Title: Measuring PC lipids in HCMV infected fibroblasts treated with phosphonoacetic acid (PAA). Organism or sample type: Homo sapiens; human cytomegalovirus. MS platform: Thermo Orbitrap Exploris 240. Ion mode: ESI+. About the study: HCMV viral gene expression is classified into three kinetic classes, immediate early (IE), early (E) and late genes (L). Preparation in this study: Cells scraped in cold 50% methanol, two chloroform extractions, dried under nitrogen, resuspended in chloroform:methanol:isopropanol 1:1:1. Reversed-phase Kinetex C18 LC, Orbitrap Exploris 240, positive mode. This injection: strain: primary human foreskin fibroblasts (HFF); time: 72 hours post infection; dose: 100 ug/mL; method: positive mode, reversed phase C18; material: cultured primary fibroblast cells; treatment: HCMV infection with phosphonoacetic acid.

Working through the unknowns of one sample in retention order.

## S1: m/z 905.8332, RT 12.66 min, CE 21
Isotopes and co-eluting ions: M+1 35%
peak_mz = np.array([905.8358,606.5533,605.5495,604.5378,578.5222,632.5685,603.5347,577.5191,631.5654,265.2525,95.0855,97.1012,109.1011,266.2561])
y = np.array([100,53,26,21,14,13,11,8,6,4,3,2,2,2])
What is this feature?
Ion formula C57H110NO6+; adduct and structure open. The selected precursor is its M+1 isotope peak.

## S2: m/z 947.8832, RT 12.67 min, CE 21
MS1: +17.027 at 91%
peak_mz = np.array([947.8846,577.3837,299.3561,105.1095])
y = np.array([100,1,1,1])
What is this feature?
Tentative composition C60H116NO6+. The selected precursor is its M+1 isotope peak.

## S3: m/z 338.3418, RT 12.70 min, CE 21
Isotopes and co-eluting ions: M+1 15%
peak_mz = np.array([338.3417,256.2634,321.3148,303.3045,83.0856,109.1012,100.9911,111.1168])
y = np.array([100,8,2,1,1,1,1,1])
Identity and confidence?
Mass differences fit NH3 to 321.3148, H2O + NH3 to 303.3045. C22H44NO+; most likely C22H43NO as [M+H]+. No structure assigned.
Structure candidates for C22H43NO [M+H]+, most likely first: N-cyclohexylhexadecanamide, CCCCCCCCCCCCCCCC(=O)NC1CCCCC1 (0.11); other (0.89)

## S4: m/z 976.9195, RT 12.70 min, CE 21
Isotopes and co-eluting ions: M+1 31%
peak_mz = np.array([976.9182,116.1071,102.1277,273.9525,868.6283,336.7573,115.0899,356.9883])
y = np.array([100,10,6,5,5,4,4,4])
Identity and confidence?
Tentative composition C62H120NO6+. The selected precursor is its M+2 isotope peak.

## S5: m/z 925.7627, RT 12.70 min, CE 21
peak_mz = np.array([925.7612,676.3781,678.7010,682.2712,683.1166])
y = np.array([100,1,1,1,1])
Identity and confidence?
Ion formula C57H106KO6+; adduct and structure open. This ion alone may not settle the call.

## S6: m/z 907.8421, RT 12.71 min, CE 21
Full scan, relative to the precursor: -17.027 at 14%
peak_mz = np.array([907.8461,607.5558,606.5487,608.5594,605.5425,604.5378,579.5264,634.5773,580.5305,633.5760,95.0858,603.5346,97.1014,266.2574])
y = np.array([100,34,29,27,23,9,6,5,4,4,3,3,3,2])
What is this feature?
Unassigned.

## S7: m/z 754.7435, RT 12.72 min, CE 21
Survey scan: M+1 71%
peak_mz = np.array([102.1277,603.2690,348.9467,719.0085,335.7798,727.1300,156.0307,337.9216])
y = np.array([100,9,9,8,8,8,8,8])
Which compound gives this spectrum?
Tentative composition C51H96NO2+.

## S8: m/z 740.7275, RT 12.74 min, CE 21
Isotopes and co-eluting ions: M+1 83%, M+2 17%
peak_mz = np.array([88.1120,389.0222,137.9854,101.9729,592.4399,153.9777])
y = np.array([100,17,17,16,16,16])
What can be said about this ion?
Tentative composition C50H94NO2+.

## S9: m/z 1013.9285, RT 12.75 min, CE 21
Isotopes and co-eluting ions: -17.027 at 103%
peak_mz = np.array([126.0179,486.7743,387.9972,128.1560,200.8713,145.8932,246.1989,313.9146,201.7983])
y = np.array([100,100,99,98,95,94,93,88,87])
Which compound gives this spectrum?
Tentative composition C65H122NO6+. The selected precursor is its M+1 isotope peak.

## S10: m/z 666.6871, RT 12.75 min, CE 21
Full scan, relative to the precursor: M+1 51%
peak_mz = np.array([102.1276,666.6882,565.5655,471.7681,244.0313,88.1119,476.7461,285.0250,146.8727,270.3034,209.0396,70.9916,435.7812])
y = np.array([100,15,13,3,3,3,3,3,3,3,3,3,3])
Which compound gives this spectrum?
Ranked ion formulas (unconfirmed): C42H88N3O2+ (62% of fragment height).

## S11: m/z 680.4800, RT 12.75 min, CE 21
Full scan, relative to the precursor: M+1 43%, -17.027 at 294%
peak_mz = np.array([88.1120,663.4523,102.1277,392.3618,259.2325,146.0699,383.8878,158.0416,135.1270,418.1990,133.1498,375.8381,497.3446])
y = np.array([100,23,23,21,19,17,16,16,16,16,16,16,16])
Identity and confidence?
Mass differences fit NH3 to 663.4523. Ion formula C42H67NO4P+; adduct and structure open. This ion alone may not settle the call.

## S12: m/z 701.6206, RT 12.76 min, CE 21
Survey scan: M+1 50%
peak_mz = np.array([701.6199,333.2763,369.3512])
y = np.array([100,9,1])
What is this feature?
Tentatively the lipid CE 20:1 (C47H82O2, [M+Na]+).

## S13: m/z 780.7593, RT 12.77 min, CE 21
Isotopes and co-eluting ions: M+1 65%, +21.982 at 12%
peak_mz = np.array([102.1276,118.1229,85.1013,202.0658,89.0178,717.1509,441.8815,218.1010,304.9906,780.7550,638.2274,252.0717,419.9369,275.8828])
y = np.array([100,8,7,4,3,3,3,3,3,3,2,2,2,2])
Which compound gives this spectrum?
Tentative composition C53H98NO2+.

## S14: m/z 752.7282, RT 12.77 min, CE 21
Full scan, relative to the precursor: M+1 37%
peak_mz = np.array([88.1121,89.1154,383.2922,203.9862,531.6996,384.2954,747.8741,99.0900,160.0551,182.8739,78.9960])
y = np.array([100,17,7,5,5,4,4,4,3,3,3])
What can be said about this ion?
Ion formula C51H94NO2+; adduct and structure open. This scan alone may not settle the call.

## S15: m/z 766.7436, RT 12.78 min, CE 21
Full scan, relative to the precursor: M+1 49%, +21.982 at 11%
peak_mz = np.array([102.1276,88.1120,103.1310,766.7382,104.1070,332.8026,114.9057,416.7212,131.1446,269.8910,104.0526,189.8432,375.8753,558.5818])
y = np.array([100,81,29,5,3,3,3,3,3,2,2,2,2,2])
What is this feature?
Unknown.
